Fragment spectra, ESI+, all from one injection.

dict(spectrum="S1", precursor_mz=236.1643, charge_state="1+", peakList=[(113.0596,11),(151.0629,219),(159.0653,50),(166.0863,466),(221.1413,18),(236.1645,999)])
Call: [M+H]+ of C14H21NO2; best candidate, uncertain: Padimate A, CCCCCOC(=O)c1ccc(N(C)C)cc1. Likely class: Benzene and substituted derivatives. Elutes at 324 s.
Chance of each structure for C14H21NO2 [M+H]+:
  Padimate A, CCCCCOC(=O)c1ccc(N(C)C)cc1 (78%)
  3-methylbutyl 3-(dimethylamino)benzoate, CC(C)CCOC(=O)c1cccc(N(C)C)c1 (4%)
  other (18%)
Annotated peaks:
  151.0629: C8H9NO2+•
  166.0863: C9H12NO2+ (loss of C5H10)
  236.1645: precursor

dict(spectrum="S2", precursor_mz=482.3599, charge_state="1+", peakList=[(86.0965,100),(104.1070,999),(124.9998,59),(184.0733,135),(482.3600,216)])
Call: Probably LPC O-16:0, C24H52NO6P, as [M+H]+. Elutes at 309 s.
Annotated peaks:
  86.0965: C5H12N+
  104.1070: C5H14NO+
  124.9998: C2H6O4P+
  184.0733: C5H15NO4P+
  482.3600: precursor

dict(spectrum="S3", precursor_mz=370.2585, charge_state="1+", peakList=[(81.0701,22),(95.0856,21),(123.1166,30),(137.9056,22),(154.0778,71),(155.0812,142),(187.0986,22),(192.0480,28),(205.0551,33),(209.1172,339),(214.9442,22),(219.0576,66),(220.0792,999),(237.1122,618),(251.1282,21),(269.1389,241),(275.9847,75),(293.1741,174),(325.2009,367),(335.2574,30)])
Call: Ion formula C20H36NO5+; adduct and structure open. This scan alone may not settle the call. Elutes at 294 s.

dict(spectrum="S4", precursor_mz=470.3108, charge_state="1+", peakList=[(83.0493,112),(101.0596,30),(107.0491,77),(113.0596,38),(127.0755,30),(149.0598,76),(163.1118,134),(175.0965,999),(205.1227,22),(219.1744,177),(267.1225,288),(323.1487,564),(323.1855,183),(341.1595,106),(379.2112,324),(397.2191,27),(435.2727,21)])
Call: Likely formula C25H40O7 ([M+NH4]+, ion C25H44NO7+). Elutes at 299 s.
Chance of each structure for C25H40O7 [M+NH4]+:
  CCC(=O)OCC(CO)(CO)COC(=O)CCc1cc(C(C)(C)C)c(O)c(C(C)(C)C)c1 (in silico) (20%)
  other (80%)
Annotated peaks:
  83.0493: C5H7O+
  107.0491: C7H7O+
  149.0598: C9H9O2+
  163.1118: C11H15O+
  175.0965: C8H15O4+
  219.1744: C15H23O+
  267.1225: C14H19O5+
  323.1855: C18H27O5+ (loss of C7H17NO2)
  341.1595: C17H25O7+ (loss of C8H19N)

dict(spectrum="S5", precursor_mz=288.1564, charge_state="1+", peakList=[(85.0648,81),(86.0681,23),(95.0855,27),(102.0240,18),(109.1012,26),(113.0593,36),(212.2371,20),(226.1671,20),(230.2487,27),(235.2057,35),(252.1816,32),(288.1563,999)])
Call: Ion formula probably C15H23NNaO3+. This scan alone may not settle the call. Elutes at 301 s.

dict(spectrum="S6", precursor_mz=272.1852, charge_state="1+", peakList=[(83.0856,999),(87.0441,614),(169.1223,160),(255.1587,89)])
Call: [M+NH4]+ of C14H22O4; best candidate, uncertain: 6-(2-methylprop-2-enoyloxy)hexyl 2-methylprop-2-enoate, C=C(C)C(=O)OCCCCCCOC(=O)C(=C)C. Elutes at 311 s.
Chance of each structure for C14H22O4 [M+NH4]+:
  6-(2-methylprop-2-enoyloxy)hexyl 2-methylprop-2-enoate, C=C(C)C(=O)OCCCCCCOC(=O)C(=C)C (66%)
  6-but-2-enoyloxyhexyl but-2-enoate, CC=CC(=O)OCCCCCCOC(=O)C=CC (5%)
  other (29%)
Annotated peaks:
  83.0856: C6H11+ (loss of C8H15NO4)
  87.0441: C4H7O2+ (loss of C10H19NO2)
  169.1223: C10H17O2+ (loss of C4H9NO2)
  255.1587: C14H23O4+ (loss of NH3)

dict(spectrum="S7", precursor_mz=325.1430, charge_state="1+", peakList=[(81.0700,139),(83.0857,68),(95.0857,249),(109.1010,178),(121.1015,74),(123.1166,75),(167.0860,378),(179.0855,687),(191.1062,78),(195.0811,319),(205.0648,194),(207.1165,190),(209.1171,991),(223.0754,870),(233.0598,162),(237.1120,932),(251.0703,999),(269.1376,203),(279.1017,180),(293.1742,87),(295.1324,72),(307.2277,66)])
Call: Likely formula C20H20O4 ([M+H]+, ion C20H21O4+). Elutes at 306 s.
Annotated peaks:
  81.0700: C6H9+
  83.0857: C6H11+
  95.0857: C7H11+
  109.1010: C8H13+
  121.1015: C9H13+
  123.1166: C9H15+
  167.0860: C13H11+ (loss of C7H10O4)
  179.0855: C14H11+ (loss of C6H10O4)
  191.1062: C12H15O2+ (loss of C8H6O2)
  195.0811: C14H11O+ (loss of C6H10O3)
  205.0648: C15H9O+ (loss of C5H12O3)
  207.1165: C16H15+ (loss of C4H6O4)
  209.1171: C12H17O3+ (loss of C8H4O)
  223.0754: C15H11O2+ (loss of C5H10O2)
  237.1120: C13H17O4+ (loss of C7H4)
  251.0703: C16H11O3+ (loss of C4H10O)
  279.1017: C18H15O3+ (loss of C2H6O)
  295.1324: C19H19O3+ (loss of CH2O)

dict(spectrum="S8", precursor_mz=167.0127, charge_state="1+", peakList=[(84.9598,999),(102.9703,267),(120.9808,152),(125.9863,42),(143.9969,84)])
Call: Likely inorganic or metal-containing ion. Elutes at 322 s.

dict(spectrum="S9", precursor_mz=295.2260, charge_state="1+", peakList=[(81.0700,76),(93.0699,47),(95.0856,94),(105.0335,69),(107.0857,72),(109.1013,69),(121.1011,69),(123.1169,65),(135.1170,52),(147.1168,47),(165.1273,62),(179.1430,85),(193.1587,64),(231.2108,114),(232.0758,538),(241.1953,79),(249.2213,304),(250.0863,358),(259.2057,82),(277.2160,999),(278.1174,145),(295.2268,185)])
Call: Ion formula probably C18H31O3+. Elutes at 292 s.
Annotated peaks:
  81.0700: C6H9+
  93.0699: C7H9+
  95.0856: C7H11+
  105.0335: C7H5O+ (loss of C11H26O2)
  107.0857: C8H11+ (loss of C10H20O3)
  109.1013: C8H13+ (loss of C10H18O3)
  121.1011: C9H13+ (loss of C9H18O3)
  123.1169: C9H15+ (loss of C9H16O3)
  135.1170: C10H15+ (loss of C8H16O3)
  147.1168: C11H15+ (loss of C7H16O3)
  165.1273: C11H17O+ (loss of C7H14O2)
  179.1430: C12H19O+ (loss of C6H12O2)
  193.1587: C13H21O+ (loss of C5H10O2)
  231.2108: C17H27+ (loss of CH2O2 + H2O)
  241.1953: C18H25+ (loss of 3 H2O)
  249.2213: C17H29O+ (loss of CH2O2)
  259.2057: C18H27O+ (loss of 2 H2O)
  277.2160: C18H29O2+ (loss of H2O)
  295.2268: precursor

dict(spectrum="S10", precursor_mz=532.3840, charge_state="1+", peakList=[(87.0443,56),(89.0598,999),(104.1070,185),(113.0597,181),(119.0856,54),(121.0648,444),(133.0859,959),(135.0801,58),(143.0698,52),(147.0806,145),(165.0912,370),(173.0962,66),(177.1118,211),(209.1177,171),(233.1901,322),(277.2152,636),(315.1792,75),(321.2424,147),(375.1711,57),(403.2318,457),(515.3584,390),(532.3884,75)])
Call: [M+NH4]+ of C28H50O8, probably CC(C)(C)CC(C)(C)c1ccc(OCCOCCOCCOCCOCCOCCOCCO)cc1. Likely class: Benzene and substituted derivatives. Elutes at 315 s.
Chance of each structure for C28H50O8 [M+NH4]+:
  CC(C)(C)CC(C)(C)c1ccc(OCCOCCOCCOCCOCCOCCOCCO)cc1 (77%)
  other (23%)
Annotated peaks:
  87.0443: C4H7O2+
  113.0597: C6H9O2+
  119.0856: C9H11+
  121.0648: C8H9O+
  135.0801: C9H11O+
  143.0698: C7H11O3+
  147.0806: C10H11O+
  165.0912: C10H13O2+
  173.0962: C12H13O+
  209.1177: C12H17O3+
  233.1901: C16H25O+
  277.2152: C18H29O2+
  315.1792: C16H27O6+
  403.2318: C20H35O8+ (loss of C8H19N)
  515.3584: C28H51O8+ (loss of NH3)
  532.3884: precursor

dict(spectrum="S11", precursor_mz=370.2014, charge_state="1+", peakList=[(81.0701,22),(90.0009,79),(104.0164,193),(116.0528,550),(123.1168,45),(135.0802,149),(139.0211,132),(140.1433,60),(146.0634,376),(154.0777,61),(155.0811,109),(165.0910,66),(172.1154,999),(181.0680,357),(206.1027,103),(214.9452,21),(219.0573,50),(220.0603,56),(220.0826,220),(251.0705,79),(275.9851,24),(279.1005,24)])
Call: Ion formula probably C22H28NO4+. This scan alone may not settle the call. Elutes at 306 s.

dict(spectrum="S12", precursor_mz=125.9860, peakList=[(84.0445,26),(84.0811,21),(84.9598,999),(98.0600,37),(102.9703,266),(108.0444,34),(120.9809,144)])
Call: Reads as calcium adduct ion (CaC3H4NO2+). Elutes at 302 s.

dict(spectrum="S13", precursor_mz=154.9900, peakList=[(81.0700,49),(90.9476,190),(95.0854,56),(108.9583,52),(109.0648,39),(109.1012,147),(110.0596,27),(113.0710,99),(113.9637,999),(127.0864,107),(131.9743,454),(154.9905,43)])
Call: Likely inorganic or metal-containing ion. Elutes at 293 s.

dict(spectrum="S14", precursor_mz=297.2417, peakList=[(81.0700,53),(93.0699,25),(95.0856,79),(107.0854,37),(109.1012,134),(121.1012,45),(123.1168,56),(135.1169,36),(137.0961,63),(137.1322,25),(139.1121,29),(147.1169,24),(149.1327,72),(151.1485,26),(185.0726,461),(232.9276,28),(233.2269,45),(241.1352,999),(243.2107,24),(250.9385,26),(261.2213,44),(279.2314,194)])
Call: Likely formula C18H32O3 ([M+H]+, ion C18H33O3+). Much of the strong signal is not assigned to this ion. Elutes at 303 s.

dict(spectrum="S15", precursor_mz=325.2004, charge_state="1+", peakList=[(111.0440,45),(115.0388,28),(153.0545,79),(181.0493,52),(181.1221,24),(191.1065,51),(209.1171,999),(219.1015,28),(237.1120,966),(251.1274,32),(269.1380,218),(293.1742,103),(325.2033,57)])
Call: Likely formula C18H28O5 ([M+H]+, ion C18H29O5+). Elutes at 294 s.
Annotated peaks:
  111.0440: C6H7O2+
  153.0545: C8H9O3+ (loss of C10H20O2)
  181.0493: C9H9O4+ (loss of C9H20O)
  191.1065: C12H15O2+ (loss of C6H14O3)
  209.1171: C12H17O3+ (loss of C6H12O2)
  237.1120: C13H17O4+ (loss of C5H12O)
  269.1380: C14H21O5+ (loss of C4H8)
  293.1742: C17H25O4+ (loss of CH4O)
  325.2033: precursor

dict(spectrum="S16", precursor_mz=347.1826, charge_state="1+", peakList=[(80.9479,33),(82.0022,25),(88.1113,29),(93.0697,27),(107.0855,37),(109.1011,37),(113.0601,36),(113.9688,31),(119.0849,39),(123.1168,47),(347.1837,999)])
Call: Ion formula probably C18H28NaO5+. This scan alone may not settle the call. Elutes at 294 s.
Chance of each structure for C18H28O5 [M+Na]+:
  tert-butyl 2-[2-(2-phenylmethoxyethoxy)ethoxy]propanoate, CC(OCCOCCOCc1ccccc1)C(=O)OC(C)(C)C (11%)
  tert-butyl 2-[2-(3-phenylmethoxypropoxy)ethoxy]acetate, CC(C)(C)OC(=O)COCCOCCCOCc1ccccc1 (3%)
  tert-butyl 2-[3-(2-phenylmethoxyethoxy)propoxy]acetate, CC(C)(C)OC(=O)COCCCOCCOCc1ccccc1 (3%)
  other (83%)
Annotated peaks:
  93.0697: C7H9+
  107.0855: C8H11+
  109.1011: C8H13+
  113.0601: C6H9O2+
  119.0849: C9H11+
  123.1168: C9H15+
  347.1837: precursor

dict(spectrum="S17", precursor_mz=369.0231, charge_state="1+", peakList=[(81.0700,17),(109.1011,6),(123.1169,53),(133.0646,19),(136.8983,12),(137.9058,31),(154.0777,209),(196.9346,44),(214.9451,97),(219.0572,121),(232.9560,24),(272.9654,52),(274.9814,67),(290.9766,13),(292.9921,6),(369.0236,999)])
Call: Likely inorganic or metal-containing ion. This scan alone may not settle the call. Elutes at 312 s.

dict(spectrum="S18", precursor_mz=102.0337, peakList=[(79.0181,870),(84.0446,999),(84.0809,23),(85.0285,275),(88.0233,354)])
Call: No formula scored well. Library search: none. Elutes at 323 s.

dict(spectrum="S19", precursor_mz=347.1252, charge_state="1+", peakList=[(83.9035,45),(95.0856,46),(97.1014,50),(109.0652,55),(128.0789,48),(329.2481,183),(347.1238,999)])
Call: Ion formula C20H20NaO4+; adduct and structure open. This ion alone may not settle the call. Elutes at 306 s.

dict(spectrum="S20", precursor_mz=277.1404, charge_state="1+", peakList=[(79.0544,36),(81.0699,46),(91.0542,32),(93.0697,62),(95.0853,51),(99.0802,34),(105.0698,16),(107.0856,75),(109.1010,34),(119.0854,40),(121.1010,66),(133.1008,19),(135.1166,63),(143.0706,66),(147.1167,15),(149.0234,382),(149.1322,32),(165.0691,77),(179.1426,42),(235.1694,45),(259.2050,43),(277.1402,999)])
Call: Ion formula probably C14H22NaO4+. This scan alone may not settle the call. Elutes at 314 s.

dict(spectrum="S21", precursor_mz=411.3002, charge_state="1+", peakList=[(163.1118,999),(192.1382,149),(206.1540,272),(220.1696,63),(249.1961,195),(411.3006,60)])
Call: Tentatively Cc1cc(CN2CCCN(Cc3cc(C)cc(C(C)C)c3O)C2)c(O)c(C(C)C)c1 or a related isomer (C26H38N2O2, [M+H]+). Elutes at 297 s.
Chance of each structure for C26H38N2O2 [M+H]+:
  Cc1cc(CN2CCCN(Cc3cc(C)cc(C(C)C)c3O)C2)c(O)c(C(C)C)c1 (34%)
  CC(C)(C)c1ccc(O)c(CN2CCCN(Cc3cc(C(C)(C)C)ccc3O)C2)c1 (17%)
  Cc1c(C)c(CN2CCCN(Cc3c(C)c(C)c(O)c(C)c3C)C2)c(C)c(C)c1O (7%)
  Cc1cc(CN2CCCN(Cc3cc(C)c(O)c(C(C)C)c3)C2)cc(C(C)C)c1O (5%)
  other (37%)
Annotated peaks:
  163.1118: C11H15O+
  192.1382: C12H18NO+
  206.1540: C13H20NO+
  220.1696: C14H22NO+ (loss of C12H17NO)
  249.1961: C15H25N2O+ (loss of C11H14O)
  411.3006: precursor

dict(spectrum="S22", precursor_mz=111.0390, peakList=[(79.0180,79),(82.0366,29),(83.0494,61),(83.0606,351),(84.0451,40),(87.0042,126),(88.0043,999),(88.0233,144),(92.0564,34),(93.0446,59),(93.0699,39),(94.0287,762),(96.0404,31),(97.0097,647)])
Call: No formula scored well. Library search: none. Elutes at 289 s.

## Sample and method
Organism or sample type: Homo sapiens
Acquired on: Q Exactive
Material: tooth powder
Clinical group: no disease reported
Method: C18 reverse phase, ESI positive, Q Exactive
Extract: methanol-water (1:1)
Project: phase2 1000 teeth
